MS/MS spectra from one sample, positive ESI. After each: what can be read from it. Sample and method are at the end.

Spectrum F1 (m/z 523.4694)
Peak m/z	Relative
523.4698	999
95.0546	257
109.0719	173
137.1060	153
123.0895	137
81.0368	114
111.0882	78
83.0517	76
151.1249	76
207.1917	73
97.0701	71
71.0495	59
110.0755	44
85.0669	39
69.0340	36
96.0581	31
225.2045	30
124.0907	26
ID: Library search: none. No formula scored well. Fragments with one fitting formula: 71.0495 C4H7O+, 69.0340 C4H5O+. RT 441 s.

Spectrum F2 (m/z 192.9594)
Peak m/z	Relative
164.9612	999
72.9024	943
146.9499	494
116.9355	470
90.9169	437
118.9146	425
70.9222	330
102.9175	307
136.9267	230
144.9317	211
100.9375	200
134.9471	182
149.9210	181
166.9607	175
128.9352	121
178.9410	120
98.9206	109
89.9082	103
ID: Reads as inorganic or metal-containing ion. RT 568 s.

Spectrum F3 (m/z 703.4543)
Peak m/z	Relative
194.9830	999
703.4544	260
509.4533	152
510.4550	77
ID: Ion formula probably C35H69NaO10P+. This ion alone may not settle the call. RT 453 s.

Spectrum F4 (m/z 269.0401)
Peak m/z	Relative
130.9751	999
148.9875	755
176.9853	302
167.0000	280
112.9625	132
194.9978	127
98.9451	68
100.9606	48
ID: Reads as inorganic or metal-containing ion. RT 576 s.

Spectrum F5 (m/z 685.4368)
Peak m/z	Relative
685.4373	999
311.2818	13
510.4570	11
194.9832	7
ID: Composition C42H63NaO4P+; not identified further. This ion alone may not settle the call. RT 496 s.

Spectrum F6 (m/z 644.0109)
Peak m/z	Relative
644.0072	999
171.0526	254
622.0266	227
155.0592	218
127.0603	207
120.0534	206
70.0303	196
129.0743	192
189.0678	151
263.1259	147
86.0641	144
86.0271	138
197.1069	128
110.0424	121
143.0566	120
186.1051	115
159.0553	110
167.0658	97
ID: Reads as inorganic or metal-containing ion. A better scan would help confirm this. RT 582 s.

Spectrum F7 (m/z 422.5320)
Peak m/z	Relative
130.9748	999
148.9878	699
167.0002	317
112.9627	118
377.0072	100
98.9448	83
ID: Reads as inorganic or metal-containing ion. RT 580 s.

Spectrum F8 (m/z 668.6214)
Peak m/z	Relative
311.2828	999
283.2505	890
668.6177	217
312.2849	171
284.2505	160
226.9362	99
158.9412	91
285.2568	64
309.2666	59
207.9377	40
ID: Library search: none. Tentative formulas, best first: C41H82NO5+ (score 0.52, explains 64%). Top candidate: [M+NH4]+ of C41H78O5. RT 536 s.

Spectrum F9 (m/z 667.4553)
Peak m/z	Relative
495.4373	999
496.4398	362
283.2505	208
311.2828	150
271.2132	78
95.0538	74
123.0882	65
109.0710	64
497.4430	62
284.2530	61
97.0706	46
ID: Ion formula probably C34H68O10P+. A better scan would help confirm this. RT 376 s.

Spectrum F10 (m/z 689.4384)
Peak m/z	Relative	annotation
194.9827	999
495.4372	182	C29H60NaO4+
689.4354	117	precursor
496.4409	84
195.9857	55
ID: Ion formula probably C34H67NaO10P+. RT 361 s.

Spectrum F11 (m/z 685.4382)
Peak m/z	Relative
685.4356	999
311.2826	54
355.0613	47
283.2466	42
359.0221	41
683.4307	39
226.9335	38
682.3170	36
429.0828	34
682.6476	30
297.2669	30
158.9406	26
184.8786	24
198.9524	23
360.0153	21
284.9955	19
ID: Ion formula probably C42H63NaO4P+. This ion alone may not settle the call. RT 535 s.

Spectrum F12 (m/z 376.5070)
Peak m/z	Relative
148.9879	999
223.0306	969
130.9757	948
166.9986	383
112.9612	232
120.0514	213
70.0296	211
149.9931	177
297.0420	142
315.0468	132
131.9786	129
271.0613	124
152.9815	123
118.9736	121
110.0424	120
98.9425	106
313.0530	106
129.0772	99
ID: Reads as inorganic or metal-containing ion. A better scan would help confirm this. RT 575 s.

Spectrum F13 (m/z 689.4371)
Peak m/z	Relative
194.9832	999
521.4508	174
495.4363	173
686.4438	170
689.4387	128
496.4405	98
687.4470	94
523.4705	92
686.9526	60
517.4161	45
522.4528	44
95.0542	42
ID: Ion formula probably C34H67NaO10P+. RT 398 s.

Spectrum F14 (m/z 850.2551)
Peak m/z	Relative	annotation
355.0605	999
359.0204	356
371.0906	330	C23H15O5+
356.0602	330	C14H14NO10+
299.0491	328
429.0832	208	C24H15NO7+•
223.0460	197
357.0581	193
284.9953	175	C6H7NO12+•
372.0945	124
445.1128	117	C22H21O10+
431.0809	89	C17H19O13+
430.0836	87
225.0266	87
373.0807	85
360.0196	83	C12H10NO12+
281.0377	83
297.0684	80
ID: Ion formula probably C42H44NO18+. This ion alone may not settle the call. RT 458 s.

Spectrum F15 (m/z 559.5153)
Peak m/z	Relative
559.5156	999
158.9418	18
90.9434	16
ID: Reads as inorganic or metal-containing ion. A better scan would help confirm this. RT 516 s.

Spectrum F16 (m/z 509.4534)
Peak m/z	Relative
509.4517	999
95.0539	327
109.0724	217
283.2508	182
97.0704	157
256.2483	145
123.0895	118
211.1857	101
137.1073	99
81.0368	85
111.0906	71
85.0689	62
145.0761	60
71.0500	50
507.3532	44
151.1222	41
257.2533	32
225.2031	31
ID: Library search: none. No formula scored well. Fragments with one fitting formula: 145.0761 C9H9N2+, 137.1073 C8H13N2+. RT 397 s.

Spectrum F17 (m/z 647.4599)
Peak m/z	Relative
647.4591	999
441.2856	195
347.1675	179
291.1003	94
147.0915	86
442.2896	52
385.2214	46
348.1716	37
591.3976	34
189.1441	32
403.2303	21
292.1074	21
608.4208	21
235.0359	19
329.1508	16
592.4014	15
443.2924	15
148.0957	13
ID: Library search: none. No formula scored well. Mass differences fit C4H8 to 591.3976. Fragments with one fitting formula: 147.0915 C9H11N2+. RT 475 s.

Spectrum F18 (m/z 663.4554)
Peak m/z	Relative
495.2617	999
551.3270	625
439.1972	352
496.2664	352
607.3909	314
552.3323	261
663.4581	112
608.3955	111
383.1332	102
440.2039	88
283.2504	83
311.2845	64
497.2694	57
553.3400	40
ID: Composition C42H64O4P+; not identified further. A better scan would help confirm this. RT 504 s.

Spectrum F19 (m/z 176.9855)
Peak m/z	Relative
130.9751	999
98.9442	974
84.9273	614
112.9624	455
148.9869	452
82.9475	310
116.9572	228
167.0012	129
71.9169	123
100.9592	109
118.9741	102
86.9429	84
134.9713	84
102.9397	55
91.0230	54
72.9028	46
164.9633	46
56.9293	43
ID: Reads as inorganic or metal-containing ion. RT 573 s.

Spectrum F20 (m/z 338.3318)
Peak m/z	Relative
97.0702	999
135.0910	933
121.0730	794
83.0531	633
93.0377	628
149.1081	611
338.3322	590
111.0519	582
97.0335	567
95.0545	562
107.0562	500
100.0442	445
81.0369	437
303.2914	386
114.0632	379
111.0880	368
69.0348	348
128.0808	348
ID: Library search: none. No formula scored well. RT 410 s.

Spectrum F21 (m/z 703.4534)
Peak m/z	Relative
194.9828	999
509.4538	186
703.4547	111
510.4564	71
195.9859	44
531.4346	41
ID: Ion formula probably C35H69NaO10P+. This ion alone may not settle the call. RT 381 s.

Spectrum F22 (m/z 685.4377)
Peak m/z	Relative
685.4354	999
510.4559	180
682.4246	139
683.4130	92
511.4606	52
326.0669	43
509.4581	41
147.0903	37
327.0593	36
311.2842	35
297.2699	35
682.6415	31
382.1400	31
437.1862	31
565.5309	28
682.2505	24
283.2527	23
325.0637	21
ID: Composition C42H63NaO4P+; not identified further. This ion alone may not settle the call. RT 472 s.

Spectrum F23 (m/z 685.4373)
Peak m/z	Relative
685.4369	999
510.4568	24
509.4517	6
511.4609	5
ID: Ion formula probably C37H67O7P2+. A better scan would help confirm this. RT 437 s.

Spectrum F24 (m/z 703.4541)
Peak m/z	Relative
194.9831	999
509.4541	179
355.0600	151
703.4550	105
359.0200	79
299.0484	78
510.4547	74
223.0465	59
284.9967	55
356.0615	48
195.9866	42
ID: Ion formula probably C35H69NaO10P+. This ion alone may not settle the call. RT 413 s.

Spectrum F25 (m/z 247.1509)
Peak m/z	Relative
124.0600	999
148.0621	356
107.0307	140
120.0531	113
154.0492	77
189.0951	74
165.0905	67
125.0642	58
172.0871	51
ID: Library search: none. No formula scored well. RT 407 s.

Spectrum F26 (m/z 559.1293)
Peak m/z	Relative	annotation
559.1297	999	precursor
357.0591	33	C22H13O3S+
226.0311	20
557.4407	20
225.0374	19
223.0469	15
286.9956	14
283.2538	13
268.9838	13
356.0633	11
ID: Ion formula probably C26H25ClN6NaO3S+. A better scan would help confirm this. RT 374 s.
Possible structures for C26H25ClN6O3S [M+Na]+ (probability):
  N#CCCN(C1CCCC1)S(=O)(=O)c1ccc(Nc2ncc3c(n2)-c2ccc(Cl)cc2NC(=O)C3)cc1 (8%)
  [C-]#[N+]CCN(C1CCCC1)S(=O)(=O)c1ccc(Nc2ncc3c(n2)-c2ccc(Cl)cc2NC(=O)C3)cc1 (3%)
  other (89%)

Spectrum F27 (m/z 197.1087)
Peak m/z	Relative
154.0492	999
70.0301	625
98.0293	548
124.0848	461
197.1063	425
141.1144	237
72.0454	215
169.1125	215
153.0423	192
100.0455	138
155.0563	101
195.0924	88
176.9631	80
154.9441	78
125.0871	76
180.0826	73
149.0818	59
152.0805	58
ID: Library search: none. No formula scored well. Mass differences fit CO to 169.1125. RT 592 s.

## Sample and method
Species: Staphylococcus sp.
Instrument: impact HD
Extract: SPE HLB, 100% MeOH elution
Medium: TSB
Setting: human skin isolate
Material: culture extract of skin isolate
Data set: Human Skin Microbiome Isolates
